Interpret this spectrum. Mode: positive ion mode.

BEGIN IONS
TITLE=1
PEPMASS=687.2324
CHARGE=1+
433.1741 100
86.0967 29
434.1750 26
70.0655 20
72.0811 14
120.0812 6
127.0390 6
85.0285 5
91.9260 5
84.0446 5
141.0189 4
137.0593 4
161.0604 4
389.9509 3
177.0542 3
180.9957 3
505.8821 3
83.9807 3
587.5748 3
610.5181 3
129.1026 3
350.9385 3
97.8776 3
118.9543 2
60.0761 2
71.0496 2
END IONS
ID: Low-mass fragments fit 127.0390 C6H7O3+, 120.0812 C8H10N+, 86.0967 C5H12N+, 85.0285 C4H5O2+, 84.0446 C4H6NO+, 72.0811 C4H10N+, 70.0655 C4H8N+. Often a marker: 86.0967 (leucine or isoleucine immonium), 70.0655 (proline immonium); isomers are possible. Formula candidates: C38H36N2NaO9+ 0.28. Observed at 189 s.

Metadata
Organism or sample type: Mus musculus
Acquired on: Q Exactive
Preparation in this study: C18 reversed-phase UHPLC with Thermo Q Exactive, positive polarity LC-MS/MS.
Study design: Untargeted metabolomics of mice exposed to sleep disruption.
Treatment: sleep disruption (group not specified)
Method: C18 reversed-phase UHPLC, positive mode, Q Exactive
Strain: C57BL/6N
Study: ONR MouseStudy
